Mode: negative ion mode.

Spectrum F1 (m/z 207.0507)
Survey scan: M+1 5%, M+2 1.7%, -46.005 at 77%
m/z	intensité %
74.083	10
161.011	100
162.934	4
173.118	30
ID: Best ion formula, uncertain: C7H11O7-. Another ion of the same compound would help confirm this. Some main peaks are unassigned, so the spectrum may be mixed. It comes off at 14.9 min. Collision energy 35.

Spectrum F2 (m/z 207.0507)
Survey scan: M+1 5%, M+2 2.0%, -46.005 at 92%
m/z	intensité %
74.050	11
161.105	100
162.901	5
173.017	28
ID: Best ion formula, uncertain: C7H11O7-. Another ion of the same compound would help confirm this. Some main peaks are unassigned, so the spectrum may be mixed. It comes off at 14.9 min. Collision energy 35.

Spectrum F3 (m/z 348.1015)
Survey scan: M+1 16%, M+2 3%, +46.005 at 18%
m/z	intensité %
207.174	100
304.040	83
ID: Best ion formula, uncertain: C16H18N3O4S-. A better scan would help confirm this. Some main peaks are unassigned, so the spectrum may be mixed. It comes off at 15.0 min. Collision energy 35.

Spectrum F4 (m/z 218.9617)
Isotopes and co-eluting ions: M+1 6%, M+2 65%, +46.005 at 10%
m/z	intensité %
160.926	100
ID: Best ion formula, uncertain: C8H5Cl2O3-. A better scan would help confirm this. Some main peaks are unassigned, so the spectrum may be mixed. It comes off at 15.0 min. Collision energy 35.

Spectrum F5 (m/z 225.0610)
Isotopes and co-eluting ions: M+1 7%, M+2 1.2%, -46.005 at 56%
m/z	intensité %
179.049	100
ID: Best ion formula, uncertain: C7H13O8-. Another ion of the same compound would help confirm this. Some main peaks are unassigned, so the spectrum may be mixed. It comes off at 15.0 min. Collision energy 35.

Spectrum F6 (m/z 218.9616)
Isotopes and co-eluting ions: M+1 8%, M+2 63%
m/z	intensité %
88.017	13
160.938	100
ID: Best ion formula, uncertain: C8H5Cl2O3-. A better scan would help confirm this. Some main peaks are unassigned, so the spectrum may be mixed. It comes off at 15.0 min. Collision energy 35.

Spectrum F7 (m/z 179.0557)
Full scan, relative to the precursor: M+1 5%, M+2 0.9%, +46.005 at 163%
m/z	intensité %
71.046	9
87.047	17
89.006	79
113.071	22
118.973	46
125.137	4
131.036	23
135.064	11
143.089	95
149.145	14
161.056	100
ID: Best ion formula, uncertain: C6H11O6-. A better scan would help confirm this. Some main peaks are unassigned, so the spectrum may be mixed. It comes off at 15.0 min. Collision energy 35.

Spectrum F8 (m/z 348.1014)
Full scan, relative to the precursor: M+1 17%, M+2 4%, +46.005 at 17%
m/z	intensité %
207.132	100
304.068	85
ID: Best ion formula, uncertain: C16H18N3O4S-. A better scan would help confirm this. Some main peaks are unassigned, so the spectrum may be mixed. It comes off at 15.0 min. Collision energy 35.

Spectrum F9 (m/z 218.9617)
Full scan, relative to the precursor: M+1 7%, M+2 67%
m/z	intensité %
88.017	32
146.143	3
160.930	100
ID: Composition C8H5Cl2O3-; not identified further. A better scan would help confirm this. Some main peaks are unassigned, so the spectrum may be mixed. It comes off at 15.0 min. Collision energy 35.

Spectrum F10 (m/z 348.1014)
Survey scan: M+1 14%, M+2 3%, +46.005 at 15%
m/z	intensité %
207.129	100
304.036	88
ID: Best ion formula, uncertain: C16H18N3O4S-. A better scan would help confirm this. Some main peaks are unassigned, so the spectrum may be mixed. It comes off at 15.1 min. Collision energy 35.

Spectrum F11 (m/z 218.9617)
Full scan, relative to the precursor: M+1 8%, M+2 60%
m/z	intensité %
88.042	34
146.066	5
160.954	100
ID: Best ion formula, uncertain: C8H5Cl2O3-. A better scan would help confirm this. Some main peaks are unassigned, so the spectrum may be mixed. It comes off at 15.1 min. Collision energy 35.

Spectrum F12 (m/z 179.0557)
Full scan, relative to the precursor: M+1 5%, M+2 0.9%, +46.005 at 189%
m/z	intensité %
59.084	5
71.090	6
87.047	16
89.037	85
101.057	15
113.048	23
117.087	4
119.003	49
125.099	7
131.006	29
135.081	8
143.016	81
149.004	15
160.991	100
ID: Best ion formula, uncertain: C6H11O6-. A better scan would help confirm this. Some main peaks are unassigned, so the spectrum may be mixed. It comes off at 15.1 min. Collision energy 35.

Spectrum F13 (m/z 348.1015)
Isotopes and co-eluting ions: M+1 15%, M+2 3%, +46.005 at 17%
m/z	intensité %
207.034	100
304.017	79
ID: [M-H]- of C16H19N3O4S; a weak lead is Ampicillin, CC1(C)SC2C(NC(=O)C(N)c3ccccc3)C(=O)N2C1C(=O)O or something close to it. A better scan would help confirm this. Estimated probability 0.54. It comes off at 15.1 min. Collision energy 35.
Possible structures for C16H19N3O4S [M-H]- (probability): 54% Ampicillin, CC1(C)SC2C(NC(=O)C(N)c3ccccc3)C(=O)N2C1C(=O)O; 3% Penicillin T, CC1(C)SC2C(NC(=O)Cc3ccc(N)cc3)C(=O)N2C1C(=O)O; 43% other

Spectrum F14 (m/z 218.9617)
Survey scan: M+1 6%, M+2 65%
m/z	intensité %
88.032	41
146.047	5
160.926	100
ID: Best ion formula, uncertain: C8H5Cl2O3-. A better scan would help confirm this. Some main peaks are unassigned, so the spectrum may be mixed. It comes off at 15.1 min. Collision energy 35.

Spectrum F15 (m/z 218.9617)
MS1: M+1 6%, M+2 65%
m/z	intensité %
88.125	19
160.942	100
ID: Reads as inorganic or metal-containing ion. Estimated probability 0.65. It comes off at 15.1 min. Collision energy 35.

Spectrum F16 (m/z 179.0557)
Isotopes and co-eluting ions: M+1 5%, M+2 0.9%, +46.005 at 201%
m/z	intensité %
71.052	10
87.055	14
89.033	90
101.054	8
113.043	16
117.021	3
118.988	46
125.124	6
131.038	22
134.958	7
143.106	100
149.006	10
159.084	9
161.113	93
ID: Best ion formula, uncertain: C6H11O6-. A better scan would help confirm this. Some main peaks are unassigned, so the spectrum may be mixed. It comes off at 15.2 min. Collision energy 35.

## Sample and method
Listed for the study as a whole: Jatropha curcas, blank sample
Instrument: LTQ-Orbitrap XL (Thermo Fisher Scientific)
Sample: tissue: fruit; organism: Jatropha curcas; dev stage: stage 3; isolate: KDRI2022_SE15_JC0003
Study: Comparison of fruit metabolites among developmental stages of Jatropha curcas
